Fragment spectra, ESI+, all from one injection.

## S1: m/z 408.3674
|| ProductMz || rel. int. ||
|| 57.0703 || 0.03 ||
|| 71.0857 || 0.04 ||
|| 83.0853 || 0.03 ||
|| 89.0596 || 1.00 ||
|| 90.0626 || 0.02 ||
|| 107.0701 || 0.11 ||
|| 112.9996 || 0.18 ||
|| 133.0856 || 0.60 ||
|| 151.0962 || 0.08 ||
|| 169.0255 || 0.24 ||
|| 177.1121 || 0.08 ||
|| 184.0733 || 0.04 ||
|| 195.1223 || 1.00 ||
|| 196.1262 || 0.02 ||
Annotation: [M+NH4]+ of C22H46O5; a weak lead is 2-[2-[2-(2-tetradecoxyethoxy)ethoxy]ethoxy]ethanol, CCCCCCCCCCCCCCOCCOCCOCCOCCO or something close to it. Class: Organooxygen compounds. (p = 0.63). It comes off at 470 s.
Structure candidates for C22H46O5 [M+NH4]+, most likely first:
- 2-[2-[2-(2-tetradecoxyethoxy)ethoxy]ethoxy]ethanol, CCCCCCCCCCCCCCOCCOCCOCCOCCO (63%)
- none of these (37%)
Peak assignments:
- 195.1223: C8H19O5+
- 151.0962: C6H15O4+
- 107.0701: C4H11O3+

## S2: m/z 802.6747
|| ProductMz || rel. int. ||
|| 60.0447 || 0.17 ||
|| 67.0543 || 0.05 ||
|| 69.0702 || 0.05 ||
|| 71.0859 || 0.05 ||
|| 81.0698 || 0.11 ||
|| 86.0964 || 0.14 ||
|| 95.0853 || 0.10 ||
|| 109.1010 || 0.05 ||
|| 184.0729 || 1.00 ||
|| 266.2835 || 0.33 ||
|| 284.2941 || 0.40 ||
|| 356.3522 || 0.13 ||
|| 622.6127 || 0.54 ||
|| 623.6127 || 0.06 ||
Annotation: Neutral losses: C6H12O6 to 622.6127. Small ions: 95.0853 C7H11+, 86.0964 C5H12N+, 81.0698 C6H9+, 71.0859 C5H11+, 69.0702 C5H9+, 60.0447 C2H6NO+. It comes off at 485 s.

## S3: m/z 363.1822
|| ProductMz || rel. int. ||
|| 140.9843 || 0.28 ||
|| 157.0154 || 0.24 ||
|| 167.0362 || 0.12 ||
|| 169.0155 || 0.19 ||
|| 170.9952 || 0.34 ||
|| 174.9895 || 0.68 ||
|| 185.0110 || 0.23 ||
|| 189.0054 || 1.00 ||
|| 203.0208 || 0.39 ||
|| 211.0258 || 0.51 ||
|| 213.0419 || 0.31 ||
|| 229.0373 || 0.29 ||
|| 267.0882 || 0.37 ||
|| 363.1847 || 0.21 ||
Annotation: Reads as metal adduct ion. (p = 0.92). It comes off at 486 s.

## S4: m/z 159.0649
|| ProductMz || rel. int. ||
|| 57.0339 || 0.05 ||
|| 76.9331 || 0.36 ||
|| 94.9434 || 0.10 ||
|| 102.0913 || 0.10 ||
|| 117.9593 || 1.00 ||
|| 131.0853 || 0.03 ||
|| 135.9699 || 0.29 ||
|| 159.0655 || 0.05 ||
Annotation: Reads as inorganic or metal-containing ion. (p = 0.80). It comes off at 469 s.

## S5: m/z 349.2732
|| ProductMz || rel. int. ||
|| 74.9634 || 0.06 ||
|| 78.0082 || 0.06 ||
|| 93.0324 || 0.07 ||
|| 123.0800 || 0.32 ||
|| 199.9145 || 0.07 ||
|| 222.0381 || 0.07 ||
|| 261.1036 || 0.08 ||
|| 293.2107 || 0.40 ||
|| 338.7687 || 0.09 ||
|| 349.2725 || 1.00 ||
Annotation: Best ion formula, uncertain: C22H37O3+. (p = 0.68). It comes off at 478 s.
Structure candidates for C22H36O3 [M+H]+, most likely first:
- 1-(5-butoxy-2-hydroxyphenyl)dodecan-1-one, CCCCCCCCCCCC(=O)c1cc(OCCCC)ccc1O (11%)
- CCCC=Cc1oc(CCCCCCCCCCC(=O)O)c(C)c1C (5%)
- CC(=O)CCC1C(=O)CCC2CC3(C)C(CCC3OC(C)(C)C)CC21 (5%)
- none of these (79%)
Peak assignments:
- 349.2725: precursor
- 293.2107: C18H29O3+ (loss of C4H8)
- 123.0800: C8H11O+
- 93.0324: C6H5O+

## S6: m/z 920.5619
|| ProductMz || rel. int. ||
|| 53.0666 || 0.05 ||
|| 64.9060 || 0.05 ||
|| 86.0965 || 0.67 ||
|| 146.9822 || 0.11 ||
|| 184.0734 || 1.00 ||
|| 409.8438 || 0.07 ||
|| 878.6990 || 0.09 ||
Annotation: Best ion formula, uncertain: C48H84NNaO12P+. Class: Glycerophospholipids. (p = 0.75). It comes off at 482 s.
Peak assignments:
- 146.9822: C2H5NaO4P+
- 86.0965: C5H12N+

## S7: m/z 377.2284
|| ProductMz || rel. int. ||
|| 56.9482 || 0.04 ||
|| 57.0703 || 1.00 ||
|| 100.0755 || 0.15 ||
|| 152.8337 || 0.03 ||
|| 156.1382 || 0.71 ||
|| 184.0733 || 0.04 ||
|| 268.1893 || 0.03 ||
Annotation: Small ions: 156.1382 C9H18NO+, 100.0755 C5H10NO+, 57.0703 C4H9+. Candidate ion formulas, none certain: C17H33N2O7+ 0.10. It comes off at 489 s.

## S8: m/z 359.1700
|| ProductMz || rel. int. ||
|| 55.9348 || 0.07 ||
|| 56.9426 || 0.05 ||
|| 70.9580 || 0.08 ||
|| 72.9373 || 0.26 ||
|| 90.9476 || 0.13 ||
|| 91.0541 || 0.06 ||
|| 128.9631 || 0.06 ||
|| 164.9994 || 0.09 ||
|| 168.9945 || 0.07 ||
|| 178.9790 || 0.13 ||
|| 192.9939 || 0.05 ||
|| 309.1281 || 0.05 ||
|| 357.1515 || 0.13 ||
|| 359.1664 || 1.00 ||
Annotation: Probably not a sample metabolite as such: iron adduct ion, FeC17H35O2S+. (p = 0.81). It comes off at 470 s.

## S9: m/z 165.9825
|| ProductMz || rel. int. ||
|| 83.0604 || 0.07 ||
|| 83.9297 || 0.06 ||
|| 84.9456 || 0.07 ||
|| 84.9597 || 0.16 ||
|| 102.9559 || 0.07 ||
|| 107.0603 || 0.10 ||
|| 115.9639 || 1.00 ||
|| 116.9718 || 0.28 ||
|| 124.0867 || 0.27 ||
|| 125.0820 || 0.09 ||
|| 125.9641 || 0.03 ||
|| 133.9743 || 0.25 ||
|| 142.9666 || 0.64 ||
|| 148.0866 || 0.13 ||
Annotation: Reads as inorganic or metal-containing ion. (p = 0.80). It comes off at 481 s.

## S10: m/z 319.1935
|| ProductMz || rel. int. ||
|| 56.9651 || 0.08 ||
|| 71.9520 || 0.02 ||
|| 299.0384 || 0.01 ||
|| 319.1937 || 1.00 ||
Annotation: Probably not a sample metabolite as such: calcium adduct ion, CaC18H31O2+. A better scan would help confirm this. (p = 0.74). It comes off at 474 s.

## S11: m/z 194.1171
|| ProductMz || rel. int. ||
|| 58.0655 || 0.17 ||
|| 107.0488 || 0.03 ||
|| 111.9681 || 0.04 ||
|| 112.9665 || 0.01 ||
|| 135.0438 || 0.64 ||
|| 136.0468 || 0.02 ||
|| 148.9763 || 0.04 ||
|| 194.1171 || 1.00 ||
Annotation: [M]+ of C11H16NO2; best candidate, uncertain: (4-carboxyphenyl)methyl-trimethylazanium, C[N+](C)(C)Cc1ccc(C(=O)O)cc1. (p = 0.58). It comes off at 484 s.
Structure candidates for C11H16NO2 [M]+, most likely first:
- (4-carboxyphenyl)methyl-trimethylazanium, C[N+](C)(C)Cc1ccc(C(=O)O)cc1 (58%)
- (3-carboxyphenyl)methyl-trimethylazanium, C[N+](C)(C)Cc1cccc(C(=O)O)c1 (6%)
- none of these (36%)
Peak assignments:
- 194.1171: precursor
- 135.0438: C8H7O2+ (loss of C3H9N)
- 107.0488: C7H7O+ (loss of C4H9NO)
- 58.0655: C3H8N+

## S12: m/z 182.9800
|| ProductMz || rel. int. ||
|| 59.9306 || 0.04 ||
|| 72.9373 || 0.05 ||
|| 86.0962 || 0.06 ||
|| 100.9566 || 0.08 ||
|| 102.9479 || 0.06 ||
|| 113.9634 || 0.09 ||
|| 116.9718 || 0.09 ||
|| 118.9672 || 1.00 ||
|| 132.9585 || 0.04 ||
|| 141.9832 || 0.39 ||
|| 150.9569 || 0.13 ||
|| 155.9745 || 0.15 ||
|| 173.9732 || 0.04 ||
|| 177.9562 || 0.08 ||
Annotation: Reads as inorganic or metal-containing ion. (p = 0.80). It comes off at 487 s.

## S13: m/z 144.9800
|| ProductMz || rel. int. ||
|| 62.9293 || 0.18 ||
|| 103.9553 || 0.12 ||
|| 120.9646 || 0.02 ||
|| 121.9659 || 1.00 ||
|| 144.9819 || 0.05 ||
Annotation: Reads as inorganic or metal-containing ion. A better scan would help confirm this. (p = 0.77). It comes off at 478 s.

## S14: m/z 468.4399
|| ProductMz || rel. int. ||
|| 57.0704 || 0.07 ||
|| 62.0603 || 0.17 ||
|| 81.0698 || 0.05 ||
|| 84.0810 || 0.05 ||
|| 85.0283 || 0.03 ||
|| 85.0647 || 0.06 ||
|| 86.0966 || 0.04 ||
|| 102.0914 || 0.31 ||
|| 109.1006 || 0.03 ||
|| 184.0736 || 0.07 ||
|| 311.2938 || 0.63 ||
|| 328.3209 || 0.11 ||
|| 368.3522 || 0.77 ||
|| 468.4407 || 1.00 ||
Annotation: [M+H]+ of C29H57NO3; probably CCCCCCCCCCCCCCCCCC(=O)OCCN1C(C)(C)CC(O)CC1(C)C or a near isomer. Class: Fatty Acyls. (p = 0.71). It comes off at 475 s.
Structure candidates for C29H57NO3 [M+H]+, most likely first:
- CCCCCCCCCCCCCCCCCC(=O)OCCN1C(C)(C)CC(O)CC1(C)C (71%)
- none of these (29%)
Peak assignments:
- 468.4407: precursor
- 368.3522: C23H46NO2+
- 328.3209: C20H42NO2+
- 311.2938: C20H39O2+
- 102.0914: C5H12NO+
- 86.0966: C5H12N+
- 85.0647: C5H9O+
- 85.0283: C4H5O2+
- 84.0810: C5H10N+
- 81.0698: C6H9+
- 62.0603: C2H8NO+
- 57.0704: C4H9+

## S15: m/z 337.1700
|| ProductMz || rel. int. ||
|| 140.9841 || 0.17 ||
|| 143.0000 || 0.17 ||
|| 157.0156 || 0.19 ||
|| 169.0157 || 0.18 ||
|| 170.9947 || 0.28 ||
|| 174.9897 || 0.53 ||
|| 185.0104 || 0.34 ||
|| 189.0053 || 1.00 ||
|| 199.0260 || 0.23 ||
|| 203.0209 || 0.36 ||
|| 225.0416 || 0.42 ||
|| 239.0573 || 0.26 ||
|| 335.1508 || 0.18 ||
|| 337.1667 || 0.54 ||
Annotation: Probably not a sample metabolite as such: nickel adduct ion, NiC15H35O2S+. (p = 0.66). It comes off at 474 s.

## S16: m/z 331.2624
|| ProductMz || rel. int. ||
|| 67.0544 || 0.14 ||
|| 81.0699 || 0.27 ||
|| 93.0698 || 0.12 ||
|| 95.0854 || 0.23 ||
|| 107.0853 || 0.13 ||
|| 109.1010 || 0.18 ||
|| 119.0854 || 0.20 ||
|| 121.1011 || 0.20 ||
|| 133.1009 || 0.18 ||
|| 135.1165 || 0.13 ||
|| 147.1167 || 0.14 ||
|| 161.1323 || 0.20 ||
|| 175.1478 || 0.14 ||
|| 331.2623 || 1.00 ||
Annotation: Tentatively the lipid FA 22:4;O (C22H36O3, [M+H-H2O]+). (p = 0.84). It comes off at 476 s.
Peak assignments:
- 331.2623: precursor
- 175.1478: C13H19+
- 161.1323: C12H17+
- 147.1167: C11H15+
- 135.1165: C10H15+
- 133.1009: C10H13+
- 121.1011: C9H13+
- 119.0854: C9H11+
- 109.1010: C8H13+
- 107.0853: C8H11+
- 95.0854: C7H11+
- 93.0698: C7H9+
- 81.0699: C6H9+
- 67.0544: C5H7+

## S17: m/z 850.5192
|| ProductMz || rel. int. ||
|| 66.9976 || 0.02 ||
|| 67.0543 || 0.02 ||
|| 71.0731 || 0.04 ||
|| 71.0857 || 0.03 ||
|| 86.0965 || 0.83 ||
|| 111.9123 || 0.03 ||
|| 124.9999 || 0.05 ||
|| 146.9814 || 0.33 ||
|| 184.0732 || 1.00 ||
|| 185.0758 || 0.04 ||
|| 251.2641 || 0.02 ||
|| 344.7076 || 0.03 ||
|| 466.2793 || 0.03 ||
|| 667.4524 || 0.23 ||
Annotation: Best ion formula, uncertain: C44H78NNaO11P+. (p = 0.69). It comes off at 488 s.
Peak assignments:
- 146.9814: C2H5NaO4P+
- 86.0965: C5H12N+

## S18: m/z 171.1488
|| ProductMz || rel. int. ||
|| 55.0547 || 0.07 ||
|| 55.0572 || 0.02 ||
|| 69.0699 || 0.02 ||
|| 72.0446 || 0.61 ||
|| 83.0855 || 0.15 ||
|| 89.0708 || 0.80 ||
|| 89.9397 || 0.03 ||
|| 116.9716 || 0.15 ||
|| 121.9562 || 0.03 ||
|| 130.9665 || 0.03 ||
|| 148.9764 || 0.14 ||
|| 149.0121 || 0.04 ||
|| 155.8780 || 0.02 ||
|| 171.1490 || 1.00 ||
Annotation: [M+H]+ of C9H18N2O; best candidate, uncertain: 3-Cyclohexyl-1,1-dimethylurea, CN(C)C(=O)NC1CCCCC1. (p = 0.58). It comes off at 475 s.
Structure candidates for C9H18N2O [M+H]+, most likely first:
- 3-Cyclohexyl-1,1-dimethylurea, CN(C)C(=O)NC1CCCCC1 (58%)
- none of these (42%)
Peak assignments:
- 171.1490: precursor
- 89.0708: C3H9N2O+ (loss of C6H10)
- 83.0855: C6H11+ (loss of C3H8N2O)
- 72.0446: C3H6NO+ (loss of C6H13N)
- 55.0547: C4H7+

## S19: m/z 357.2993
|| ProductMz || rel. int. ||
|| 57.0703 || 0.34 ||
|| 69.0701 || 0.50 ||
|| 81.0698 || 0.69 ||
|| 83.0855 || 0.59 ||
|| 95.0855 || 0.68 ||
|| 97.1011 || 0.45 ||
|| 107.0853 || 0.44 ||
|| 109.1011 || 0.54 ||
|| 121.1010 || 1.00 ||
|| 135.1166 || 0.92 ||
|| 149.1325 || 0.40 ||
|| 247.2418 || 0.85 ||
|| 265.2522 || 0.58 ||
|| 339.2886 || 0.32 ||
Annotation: Tentatively the lipid MG 18:1 (C21H40O4, [M+H]+). (p = 0.51). It comes off at 474 s.
Peak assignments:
- 339.2886: C21H39O3+ (loss of H2O)
- 265.2522: C18H33O+ (loss of C3H8O3)
- 247.2418: C18H31+
- 149.1325: C11H17+
- 135.1166: C10H15+
- 121.1010: C9H13+
- 109.1011: C8H13+
- 107.0853: C8H11+
- 97.1011: C7H13+
- 95.0855: C7H11+
- 83.0855: C6H11+
- 81.0698: C6H9+
- 69.0701: C5H9+
- 57.0703: C4H9+

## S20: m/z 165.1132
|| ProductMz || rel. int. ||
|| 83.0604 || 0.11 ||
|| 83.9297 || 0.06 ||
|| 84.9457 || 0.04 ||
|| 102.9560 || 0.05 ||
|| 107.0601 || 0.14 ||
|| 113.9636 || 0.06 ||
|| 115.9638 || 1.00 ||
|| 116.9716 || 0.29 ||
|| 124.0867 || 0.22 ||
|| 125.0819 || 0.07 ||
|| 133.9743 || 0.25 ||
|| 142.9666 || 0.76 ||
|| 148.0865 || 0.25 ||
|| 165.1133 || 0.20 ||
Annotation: Best ion formula, uncertain: C8H13N4+. Much of the strong signal is not assigned to this ion. It comes off at 479 s.

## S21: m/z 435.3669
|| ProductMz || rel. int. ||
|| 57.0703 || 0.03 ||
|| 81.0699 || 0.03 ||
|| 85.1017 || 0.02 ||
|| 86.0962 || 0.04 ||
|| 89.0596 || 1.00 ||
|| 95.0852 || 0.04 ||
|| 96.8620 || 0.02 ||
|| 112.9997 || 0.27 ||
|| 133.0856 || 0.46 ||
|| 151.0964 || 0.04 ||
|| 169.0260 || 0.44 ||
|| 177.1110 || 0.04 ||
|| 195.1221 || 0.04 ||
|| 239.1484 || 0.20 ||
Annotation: [M+H]+ of C24H50O6; probably CCCCCCCCCCCCCCOCCOCCOCCOCCOCCO or a near isomer. Class: Organooxygen compounds. (p = 0.70). It comes off at 469 s.
Structure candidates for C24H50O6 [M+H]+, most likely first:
- CCCCCCCCCCCCCCOCCOCCOCCOCCOCCO (70%)
- none of these (30%)
Peak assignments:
- 239.1484: C10H23O6+
- 195.1221: C8H19O5+
- 151.0964: C6H15O4+

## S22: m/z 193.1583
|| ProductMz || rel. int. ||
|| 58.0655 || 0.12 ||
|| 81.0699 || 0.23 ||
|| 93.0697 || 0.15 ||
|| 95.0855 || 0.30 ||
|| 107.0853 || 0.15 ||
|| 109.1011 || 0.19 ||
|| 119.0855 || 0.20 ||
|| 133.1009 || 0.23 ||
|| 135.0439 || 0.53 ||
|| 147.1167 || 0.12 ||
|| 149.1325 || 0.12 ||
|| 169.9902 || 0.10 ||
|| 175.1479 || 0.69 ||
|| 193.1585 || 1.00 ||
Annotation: Ion C13H21O+, likely [M+H]+ of C13H20O; structure open. (p = 0.81). It comes off at 473 s.
Peak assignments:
- 193.1585: precursor
- 175.1479: C13H19+ (loss of H2O)
- 149.1325: C11H17+ (loss of C2H4O)
- 147.1167: C11H15+ (loss of C2H6O)
- 133.1009: C10H13+ (loss of C3H8O)
- 119.0855: C9H11+ (loss of C4H10O)
- 109.1011: C8H13+ (loss of C5H8O)
- 107.0853: C8H11+ (loss of C5H10O)
- 95.0855: C7H11+ (loss of C6H10O)
- 93.0697: C7H9+
- 81.0699: C6H9+

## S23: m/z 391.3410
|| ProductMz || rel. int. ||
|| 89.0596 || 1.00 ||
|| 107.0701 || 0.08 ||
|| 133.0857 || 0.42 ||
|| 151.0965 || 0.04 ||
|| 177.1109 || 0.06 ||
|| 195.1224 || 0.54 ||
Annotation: [M+H]+ of C22H46O5; probably 2-[2-[2-(2-tetradecoxyethoxy)ethoxy]ethoxy]ethanol, CCCCCCCCCCCCCCOCCOCCOCCOCCO or a near isomer. Class: Organooxygen compounds. (p = 0.72). It comes off at 470 s.
Structure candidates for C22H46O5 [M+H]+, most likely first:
- 2-[2-[2-(2-tetradecoxyethoxy)ethoxy]ethoxy]ethanol, CCCCCCCCCCCCCCOCCOCCOCCOCCO (72%)
- none of these (28%)
Peak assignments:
- 195.1224: C8H19O5+
- 107.0701: C4H11O3+

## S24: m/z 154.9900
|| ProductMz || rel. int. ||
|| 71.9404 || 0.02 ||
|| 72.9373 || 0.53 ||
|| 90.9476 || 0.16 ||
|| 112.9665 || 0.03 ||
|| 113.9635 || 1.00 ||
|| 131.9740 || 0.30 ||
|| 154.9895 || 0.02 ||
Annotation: Reads as inorganic or metal-containing ion. (p = 0.80). It comes off at 483 s.

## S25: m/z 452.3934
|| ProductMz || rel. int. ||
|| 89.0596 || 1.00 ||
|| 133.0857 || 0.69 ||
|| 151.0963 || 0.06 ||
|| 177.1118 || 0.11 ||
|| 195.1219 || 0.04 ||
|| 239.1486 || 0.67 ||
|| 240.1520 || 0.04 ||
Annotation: [M+NH4]+ of C24H50O6; probably CCCCCCCCCCCCCCOCCOCCOCCOCCOCCO or a near isomer. Class: Organooxygen compounds. (p = 0.75). It comes off at 469 s.
Structure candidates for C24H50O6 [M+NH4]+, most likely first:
- CCCCCCCCCCCCCCOCCOCCOCCOCCOCCO (75%)
- none of these (25%)
Peak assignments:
- 239.1486: C10H23O6+
- 195.1219: C8H19O5+
- 151.0963: C6H15O4+

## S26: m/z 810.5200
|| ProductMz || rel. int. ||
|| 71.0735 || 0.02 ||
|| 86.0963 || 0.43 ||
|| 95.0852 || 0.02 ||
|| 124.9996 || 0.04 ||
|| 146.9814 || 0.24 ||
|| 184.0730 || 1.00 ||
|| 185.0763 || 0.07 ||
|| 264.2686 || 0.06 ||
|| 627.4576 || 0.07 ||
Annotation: Best ion formula, uncertain: C42H78NNaO10P+. Another ion of the same compound would help confirm this. (p = 0.84). It comes off at 468 s.
Peak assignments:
- 264.2686: C18H34N+
- 146.9814: C2H5NaO4P+
- 86.0963: C5H12N+

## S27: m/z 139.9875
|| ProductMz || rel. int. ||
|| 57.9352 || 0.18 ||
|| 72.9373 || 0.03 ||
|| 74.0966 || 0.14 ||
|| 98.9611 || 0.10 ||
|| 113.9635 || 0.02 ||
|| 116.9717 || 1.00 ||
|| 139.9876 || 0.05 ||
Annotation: Reads as inorganic or metal-containing ion. A better scan would help confirm this. (p = 0.78). It comes off at 481 s.

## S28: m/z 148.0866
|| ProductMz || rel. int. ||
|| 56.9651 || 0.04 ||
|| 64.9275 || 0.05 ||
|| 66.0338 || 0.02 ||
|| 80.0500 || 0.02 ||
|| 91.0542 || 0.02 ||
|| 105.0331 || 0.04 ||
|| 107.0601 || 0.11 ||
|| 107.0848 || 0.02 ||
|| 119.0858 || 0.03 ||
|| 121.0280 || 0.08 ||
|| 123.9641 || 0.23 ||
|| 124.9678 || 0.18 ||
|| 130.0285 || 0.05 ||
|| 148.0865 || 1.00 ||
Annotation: Best ion formula, uncertain: C8H10N3+. It comes off at 484 s.

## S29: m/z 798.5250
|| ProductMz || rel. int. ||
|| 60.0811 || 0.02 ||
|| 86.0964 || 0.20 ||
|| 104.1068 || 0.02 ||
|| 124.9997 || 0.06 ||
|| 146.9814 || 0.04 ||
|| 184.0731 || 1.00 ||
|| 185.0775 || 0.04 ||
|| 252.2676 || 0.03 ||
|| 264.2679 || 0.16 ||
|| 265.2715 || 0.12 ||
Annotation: Best ion formula, uncertain: C43H77NO10P+. Class: Glycerophospholipids. A better scan would help confirm this. (p = 0.86). It comes off at 473 s.
Peak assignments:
- 264.2679: C18H34N+
- 184.0731: C5H15NO4P+
- 124.9997: C2H6O4P+
- 86.0964: C5H12N+

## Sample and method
Sample origin: Mus musculus
Acquired on: Q Exactive
Preparation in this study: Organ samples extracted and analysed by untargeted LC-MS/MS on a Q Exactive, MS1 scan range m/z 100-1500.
Sample metadata: sex: female
Project: ABX 3D Mouse Plates 22-28
